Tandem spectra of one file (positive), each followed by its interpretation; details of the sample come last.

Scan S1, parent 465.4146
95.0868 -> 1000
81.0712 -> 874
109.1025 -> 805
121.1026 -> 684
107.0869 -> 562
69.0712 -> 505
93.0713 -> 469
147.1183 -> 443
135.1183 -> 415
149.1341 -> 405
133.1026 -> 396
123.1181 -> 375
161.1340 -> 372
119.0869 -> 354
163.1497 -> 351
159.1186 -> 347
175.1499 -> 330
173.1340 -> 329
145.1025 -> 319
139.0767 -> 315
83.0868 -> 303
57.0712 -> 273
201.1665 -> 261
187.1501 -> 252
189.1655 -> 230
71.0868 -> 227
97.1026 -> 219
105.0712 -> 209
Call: Small ions: 163.1497 C12H19+, 149.1341 C11H17+, 109.1025 C8H13+, 107.0869 C8H11+, 97.1026 C7H13+, 95.0868 C7H11+, 93.0713 C7H9+, 83.0868 C6H11+, 81.0712 C6H9+, 71.0868 C5H11+, 69.0712 C5H9+, 57.0712 C4H9+. Observed at 8.5 min.

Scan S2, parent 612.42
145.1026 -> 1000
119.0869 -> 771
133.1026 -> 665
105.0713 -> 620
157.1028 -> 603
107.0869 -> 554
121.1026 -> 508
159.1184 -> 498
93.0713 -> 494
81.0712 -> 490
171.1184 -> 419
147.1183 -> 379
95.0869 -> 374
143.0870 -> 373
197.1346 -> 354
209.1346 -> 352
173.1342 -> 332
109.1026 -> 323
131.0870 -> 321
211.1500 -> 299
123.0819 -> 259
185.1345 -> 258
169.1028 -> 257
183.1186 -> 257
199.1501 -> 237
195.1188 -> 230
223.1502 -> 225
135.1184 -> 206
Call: Small ions: 109.1026 C8H13+, 107.0869 C8H11+, 95.0869 C7H11+, 93.0713 C7H9+, 81.0712 C6H9+. Observed at 8.5 min.

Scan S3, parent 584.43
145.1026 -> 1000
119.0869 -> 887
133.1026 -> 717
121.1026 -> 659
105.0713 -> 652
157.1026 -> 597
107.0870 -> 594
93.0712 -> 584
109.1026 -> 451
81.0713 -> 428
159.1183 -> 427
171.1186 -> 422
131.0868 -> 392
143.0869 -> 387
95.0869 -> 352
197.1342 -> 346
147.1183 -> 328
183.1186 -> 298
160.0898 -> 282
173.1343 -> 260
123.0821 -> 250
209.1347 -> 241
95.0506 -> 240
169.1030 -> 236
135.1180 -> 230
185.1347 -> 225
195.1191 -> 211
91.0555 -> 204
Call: Small ions: 123.0821 C8H11O+, 109.1026 C8H13+, 107.0870 C8H11+, 95.0869 C7H11+, 93.0712 C7H9+, 81.0713 C6H9+. Observed at 8.5 min.

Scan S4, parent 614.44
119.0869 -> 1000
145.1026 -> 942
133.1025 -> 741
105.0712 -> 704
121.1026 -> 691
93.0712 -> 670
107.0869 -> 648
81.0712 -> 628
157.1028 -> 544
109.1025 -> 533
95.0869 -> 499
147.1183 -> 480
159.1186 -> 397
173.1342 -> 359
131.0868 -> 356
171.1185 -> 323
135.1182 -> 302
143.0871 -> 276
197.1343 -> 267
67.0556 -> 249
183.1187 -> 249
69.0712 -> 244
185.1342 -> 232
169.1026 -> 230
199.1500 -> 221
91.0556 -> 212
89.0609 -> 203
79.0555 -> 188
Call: Small ions: 109.1025 C8H13+, 107.0869 C8H11+, 95.0869 C7H11+, 93.0712 C7H9+, 89.0609 C4H9O2+, 81.0712 C6H9+, 79.0555 C6H7+, 69.0712 C5H9+, 67.0556 C5H7+. Often a marker: 89.0609 (polyethylene glycol unit); isomers are possible. Observed at 8.5 min.

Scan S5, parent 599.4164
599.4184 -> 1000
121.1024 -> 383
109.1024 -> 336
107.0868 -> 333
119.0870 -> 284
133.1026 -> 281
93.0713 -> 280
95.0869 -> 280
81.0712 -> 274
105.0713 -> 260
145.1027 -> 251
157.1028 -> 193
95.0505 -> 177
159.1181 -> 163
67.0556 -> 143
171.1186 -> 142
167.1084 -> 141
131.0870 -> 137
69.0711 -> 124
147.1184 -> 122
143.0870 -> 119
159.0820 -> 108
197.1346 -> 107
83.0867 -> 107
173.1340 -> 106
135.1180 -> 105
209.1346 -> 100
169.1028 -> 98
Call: Small ions: 109.1024 C8H13+, 107.0868 C8H11+, 95.0869 C7H11+, 93.0713 C7H9+, 83.0867 C6H11+, 81.0712 C6H9+, 69.0711 C5H9+, 67.0556 C5H7+. Observed at 8.5 min.

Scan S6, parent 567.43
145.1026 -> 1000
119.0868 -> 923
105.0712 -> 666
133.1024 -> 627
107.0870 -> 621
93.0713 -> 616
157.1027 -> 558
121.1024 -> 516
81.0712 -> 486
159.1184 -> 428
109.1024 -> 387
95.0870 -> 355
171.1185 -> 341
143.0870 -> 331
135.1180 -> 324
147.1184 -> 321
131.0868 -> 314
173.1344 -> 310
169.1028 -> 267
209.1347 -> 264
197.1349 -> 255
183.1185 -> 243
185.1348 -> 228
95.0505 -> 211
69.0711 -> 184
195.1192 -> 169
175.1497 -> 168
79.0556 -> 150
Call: Small ions: 109.1024 C8H13+, 107.0870 C8H11+, 95.0870 C7H11+, 93.0713 C7H9+, 81.0712 C6H9+, 79.0556 C6H7+, 69.0711 C5H9+. Observed at 8.5 min.

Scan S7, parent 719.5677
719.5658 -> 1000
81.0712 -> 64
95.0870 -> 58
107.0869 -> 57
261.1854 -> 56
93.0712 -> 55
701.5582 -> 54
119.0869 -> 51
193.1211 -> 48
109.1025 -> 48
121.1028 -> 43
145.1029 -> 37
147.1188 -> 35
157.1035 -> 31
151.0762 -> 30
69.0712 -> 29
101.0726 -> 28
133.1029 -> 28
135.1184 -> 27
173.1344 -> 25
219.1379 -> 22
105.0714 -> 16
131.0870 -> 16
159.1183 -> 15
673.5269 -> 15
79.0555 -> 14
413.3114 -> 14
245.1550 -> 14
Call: Small ions: 109.1025 C8H13+, 107.0869 C8H11+, 101.0726 C4H9N2O+, 95.0870 C7H11+, 93.0712 C7H9+, 81.0712 C6H9+, 79.0555 C6H7+, 69.0712 C5H9+. Observed at 8.5 min.

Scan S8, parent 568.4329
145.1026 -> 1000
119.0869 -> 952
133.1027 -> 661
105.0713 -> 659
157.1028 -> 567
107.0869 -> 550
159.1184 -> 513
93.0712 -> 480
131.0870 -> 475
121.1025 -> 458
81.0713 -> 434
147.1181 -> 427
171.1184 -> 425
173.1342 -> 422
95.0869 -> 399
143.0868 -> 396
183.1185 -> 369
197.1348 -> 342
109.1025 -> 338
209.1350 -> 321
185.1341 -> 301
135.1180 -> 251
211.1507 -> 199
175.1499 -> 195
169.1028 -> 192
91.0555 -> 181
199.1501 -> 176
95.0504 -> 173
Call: Small ions: 109.1025 C8H13+, 107.0869 C8H11+, 95.0869 C7H11+, 93.0712 C7H9+, 81.0713 C6H9+. Observed at 8.5 min.

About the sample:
Sample origin: Euphorbiaceae
Mass spectrometer: Q-Exactive Plus
Study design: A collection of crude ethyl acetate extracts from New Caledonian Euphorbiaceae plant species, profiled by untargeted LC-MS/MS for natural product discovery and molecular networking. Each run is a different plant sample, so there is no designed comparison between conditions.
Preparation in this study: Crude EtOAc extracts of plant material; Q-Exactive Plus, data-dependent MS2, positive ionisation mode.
Material: plant crude extract
Setting: New Caledonia
Method: Q-Exactive Plus, ddMS2, positive mode
Extract: ethyl acetate
Project: New Caledonian Euphorbiaceae part1
Accession: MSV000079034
